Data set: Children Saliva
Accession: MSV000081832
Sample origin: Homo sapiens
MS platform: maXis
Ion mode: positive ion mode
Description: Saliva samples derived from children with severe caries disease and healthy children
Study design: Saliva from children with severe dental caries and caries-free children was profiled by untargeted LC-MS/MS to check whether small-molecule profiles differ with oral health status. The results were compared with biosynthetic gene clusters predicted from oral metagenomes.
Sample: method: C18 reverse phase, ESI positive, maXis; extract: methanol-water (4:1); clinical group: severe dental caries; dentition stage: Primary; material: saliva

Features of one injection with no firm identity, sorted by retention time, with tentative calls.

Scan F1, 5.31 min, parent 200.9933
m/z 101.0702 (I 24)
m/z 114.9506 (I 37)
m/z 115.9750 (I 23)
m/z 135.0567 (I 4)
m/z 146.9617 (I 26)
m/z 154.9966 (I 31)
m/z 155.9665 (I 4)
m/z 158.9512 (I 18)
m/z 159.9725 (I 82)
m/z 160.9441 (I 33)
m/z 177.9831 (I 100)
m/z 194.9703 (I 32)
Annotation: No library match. No confident formula. Neutral losses: 3 H2O to 146.9617.

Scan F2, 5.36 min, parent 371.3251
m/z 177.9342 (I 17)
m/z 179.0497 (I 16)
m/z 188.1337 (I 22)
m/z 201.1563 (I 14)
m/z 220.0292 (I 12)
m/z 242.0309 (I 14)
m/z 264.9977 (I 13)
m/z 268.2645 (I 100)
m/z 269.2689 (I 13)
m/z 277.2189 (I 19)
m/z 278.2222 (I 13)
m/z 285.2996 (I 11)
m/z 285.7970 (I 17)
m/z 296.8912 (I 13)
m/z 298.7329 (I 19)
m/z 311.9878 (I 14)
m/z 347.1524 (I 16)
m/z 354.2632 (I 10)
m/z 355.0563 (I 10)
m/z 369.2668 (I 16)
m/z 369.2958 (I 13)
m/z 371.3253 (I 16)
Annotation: Tentative composition C21H43N2O3+. A better scan would help confirm this. Some main peaks are unassigned, so the spectrum may be mixed.

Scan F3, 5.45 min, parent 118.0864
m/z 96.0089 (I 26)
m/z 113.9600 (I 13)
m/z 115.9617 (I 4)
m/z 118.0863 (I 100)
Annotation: Tentative composition C5H12NO2+. A better scan would help confirm this.

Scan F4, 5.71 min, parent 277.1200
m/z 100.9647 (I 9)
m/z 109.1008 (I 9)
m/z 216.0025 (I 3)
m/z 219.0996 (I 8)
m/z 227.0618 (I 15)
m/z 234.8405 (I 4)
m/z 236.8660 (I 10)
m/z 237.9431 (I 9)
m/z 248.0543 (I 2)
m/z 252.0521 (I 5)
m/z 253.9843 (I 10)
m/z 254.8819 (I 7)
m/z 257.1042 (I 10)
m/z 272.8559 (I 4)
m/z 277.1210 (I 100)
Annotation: Tentative composition C17H18NaO2+. This ion alone may not settle the call.

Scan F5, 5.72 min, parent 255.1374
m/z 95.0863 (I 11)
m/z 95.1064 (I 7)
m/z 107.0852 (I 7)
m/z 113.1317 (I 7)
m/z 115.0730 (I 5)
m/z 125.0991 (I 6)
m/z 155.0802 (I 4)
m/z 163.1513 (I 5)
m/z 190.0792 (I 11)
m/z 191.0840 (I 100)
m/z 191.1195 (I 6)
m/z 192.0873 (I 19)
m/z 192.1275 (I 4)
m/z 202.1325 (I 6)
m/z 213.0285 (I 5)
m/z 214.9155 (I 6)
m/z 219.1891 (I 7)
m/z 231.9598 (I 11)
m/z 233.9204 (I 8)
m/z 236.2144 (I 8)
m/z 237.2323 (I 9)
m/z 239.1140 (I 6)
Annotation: Tentative composition C17H19O2+. A better scan would help confirm this.

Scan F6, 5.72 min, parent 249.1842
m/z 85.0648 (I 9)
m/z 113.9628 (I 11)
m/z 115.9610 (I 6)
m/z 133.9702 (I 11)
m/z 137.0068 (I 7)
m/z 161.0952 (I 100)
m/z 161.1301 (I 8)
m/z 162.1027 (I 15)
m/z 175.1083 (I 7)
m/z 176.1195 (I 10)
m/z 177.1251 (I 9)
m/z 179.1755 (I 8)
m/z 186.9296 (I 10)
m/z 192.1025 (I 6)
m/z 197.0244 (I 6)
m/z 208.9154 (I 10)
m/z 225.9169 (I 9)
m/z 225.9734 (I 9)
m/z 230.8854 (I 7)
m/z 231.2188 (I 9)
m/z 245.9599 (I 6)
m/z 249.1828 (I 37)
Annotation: C16H25O2+; most likely C16H24O2 as [M+H]+. No structure assigned. A better scan would help confirm this. Confidence 0.72.
Assigned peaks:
85.0648 C5H9O+ loss of C11H16O
161.0952 C11H13O+ loss of C5H12O
162.1027 C11H14O+•
249.1828 C16H25O2+ (precursor)

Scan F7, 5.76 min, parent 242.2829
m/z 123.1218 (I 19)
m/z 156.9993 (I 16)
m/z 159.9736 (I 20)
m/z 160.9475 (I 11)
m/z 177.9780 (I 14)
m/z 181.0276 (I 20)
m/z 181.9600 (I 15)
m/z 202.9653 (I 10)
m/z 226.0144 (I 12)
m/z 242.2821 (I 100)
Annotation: Tentative composition C16H36N+. A better scan would help confirm this. Some main peaks are unassigned, so the spectrum may be mixed.

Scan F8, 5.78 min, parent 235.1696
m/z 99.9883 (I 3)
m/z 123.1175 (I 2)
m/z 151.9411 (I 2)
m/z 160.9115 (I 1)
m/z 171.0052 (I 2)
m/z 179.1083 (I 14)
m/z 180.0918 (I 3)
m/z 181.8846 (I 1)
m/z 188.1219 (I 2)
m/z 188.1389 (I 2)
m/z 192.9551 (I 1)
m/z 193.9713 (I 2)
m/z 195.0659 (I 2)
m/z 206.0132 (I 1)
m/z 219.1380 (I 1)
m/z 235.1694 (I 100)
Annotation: Tentative composition C15H23O2+.

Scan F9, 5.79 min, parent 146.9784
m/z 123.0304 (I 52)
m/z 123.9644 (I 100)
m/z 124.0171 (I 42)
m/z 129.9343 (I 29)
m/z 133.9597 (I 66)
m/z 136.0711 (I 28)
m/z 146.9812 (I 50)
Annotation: Likely inorganic or metal-containing ion. Confidence 0.80.

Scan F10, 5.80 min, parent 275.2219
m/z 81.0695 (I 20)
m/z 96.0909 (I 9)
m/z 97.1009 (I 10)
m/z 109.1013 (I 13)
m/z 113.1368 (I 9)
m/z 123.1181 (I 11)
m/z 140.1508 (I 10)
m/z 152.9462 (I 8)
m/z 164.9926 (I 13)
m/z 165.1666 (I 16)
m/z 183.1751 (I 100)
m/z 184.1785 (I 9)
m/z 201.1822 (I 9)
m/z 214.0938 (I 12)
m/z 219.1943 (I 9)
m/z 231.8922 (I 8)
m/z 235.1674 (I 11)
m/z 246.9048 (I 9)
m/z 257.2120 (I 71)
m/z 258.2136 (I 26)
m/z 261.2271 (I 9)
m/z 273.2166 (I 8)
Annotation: A weak lead: MG 12:0, C15H30O4, [M+H]+. A better scan would help confirm this. Confidence 0.51.
Assigned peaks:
81.0695 C6H9+ loss of C9H22O4
97.1009 C7H13+ loss of C8H18O4
109.1013 C8H13+ loss of C7H18O4
183.1751 C12H23O+ loss of C3H8O3
219.1943 C12H27O3+ loss of C3H4O
257.2120 C15H29O3+ loss of H2O

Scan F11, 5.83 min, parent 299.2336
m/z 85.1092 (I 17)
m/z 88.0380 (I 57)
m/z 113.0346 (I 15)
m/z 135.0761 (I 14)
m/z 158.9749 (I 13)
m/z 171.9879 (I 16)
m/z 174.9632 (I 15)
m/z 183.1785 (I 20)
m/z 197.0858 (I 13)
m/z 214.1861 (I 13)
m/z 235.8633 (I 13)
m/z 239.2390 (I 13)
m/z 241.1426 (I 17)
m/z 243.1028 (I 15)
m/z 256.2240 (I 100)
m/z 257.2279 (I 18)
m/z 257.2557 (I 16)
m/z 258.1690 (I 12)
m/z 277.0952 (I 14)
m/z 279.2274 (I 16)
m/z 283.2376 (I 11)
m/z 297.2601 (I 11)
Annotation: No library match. No confident formula. Neutral losses: HF to 279.2274.

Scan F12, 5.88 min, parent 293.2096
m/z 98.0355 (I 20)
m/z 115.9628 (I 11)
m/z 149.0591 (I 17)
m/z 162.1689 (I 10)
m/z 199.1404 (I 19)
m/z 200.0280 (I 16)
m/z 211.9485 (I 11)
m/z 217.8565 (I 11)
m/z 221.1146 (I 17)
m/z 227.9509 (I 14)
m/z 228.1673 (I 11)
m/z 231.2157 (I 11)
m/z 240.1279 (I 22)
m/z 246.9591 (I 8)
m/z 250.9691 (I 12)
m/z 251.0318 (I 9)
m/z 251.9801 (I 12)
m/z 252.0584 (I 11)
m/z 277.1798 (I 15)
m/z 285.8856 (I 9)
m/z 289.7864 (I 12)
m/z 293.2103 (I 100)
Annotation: Tentative composition C16H30NaO3+. This ion alone may not settle the call.

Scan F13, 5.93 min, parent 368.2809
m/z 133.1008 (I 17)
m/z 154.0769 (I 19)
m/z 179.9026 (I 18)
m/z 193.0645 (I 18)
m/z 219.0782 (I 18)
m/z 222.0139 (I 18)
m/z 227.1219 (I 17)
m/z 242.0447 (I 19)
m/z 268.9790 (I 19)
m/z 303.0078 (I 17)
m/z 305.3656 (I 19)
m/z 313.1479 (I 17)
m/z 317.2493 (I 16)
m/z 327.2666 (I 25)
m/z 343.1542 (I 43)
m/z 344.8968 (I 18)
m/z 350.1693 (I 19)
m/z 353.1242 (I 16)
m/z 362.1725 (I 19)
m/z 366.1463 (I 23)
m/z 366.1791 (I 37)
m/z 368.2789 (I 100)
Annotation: Tentative composition C21H38NO4+. A better scan would help confirm this. Some main peaks are unassigned, so the spectrum may be mixed.

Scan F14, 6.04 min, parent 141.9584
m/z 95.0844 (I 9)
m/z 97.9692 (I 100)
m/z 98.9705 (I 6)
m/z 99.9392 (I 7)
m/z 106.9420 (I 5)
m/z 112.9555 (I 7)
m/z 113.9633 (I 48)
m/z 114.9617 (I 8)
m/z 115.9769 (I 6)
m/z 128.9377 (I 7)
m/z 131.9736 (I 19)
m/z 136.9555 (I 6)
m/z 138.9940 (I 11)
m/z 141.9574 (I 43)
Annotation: Likely inorganic or metal-containing ion. Confidence 0.80.

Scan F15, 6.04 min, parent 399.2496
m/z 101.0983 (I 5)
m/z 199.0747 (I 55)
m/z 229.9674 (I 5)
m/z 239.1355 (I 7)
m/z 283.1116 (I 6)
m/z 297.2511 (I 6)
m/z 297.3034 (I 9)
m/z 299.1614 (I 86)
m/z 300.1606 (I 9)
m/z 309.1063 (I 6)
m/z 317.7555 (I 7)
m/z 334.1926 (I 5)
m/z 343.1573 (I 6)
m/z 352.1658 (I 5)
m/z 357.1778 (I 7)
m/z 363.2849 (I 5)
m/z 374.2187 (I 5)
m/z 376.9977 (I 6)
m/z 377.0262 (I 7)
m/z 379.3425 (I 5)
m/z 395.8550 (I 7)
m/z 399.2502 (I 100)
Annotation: Tentatively Tri(butoxyethyl)phosphate, CCCCOCCOP(=O)(OCCOCCCC)OCCOCCCC or a related isomer (C18H39O7P, [M+H]+). Likely class: Organic phosphoric acids and derivatives. Confidence 0.54.
Assigned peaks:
299.1614 C12H28O6P+ loss of C6H12O
399.2502 C18H40O7P+ (precursor)
Ranked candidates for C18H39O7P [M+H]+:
Tri(butoxyethyl)phosphate, CCCCOCCOP(=O)(OCCOCCCC)OCCOCCCC: 0.57
tris[1-(2-methylpropoxy)ethyl] phosphate, CC(C)COC(C)OP(=O)(OC(C)OCC(C)C)OC(C)OCC(C)C: 0.07
something else: 0.36
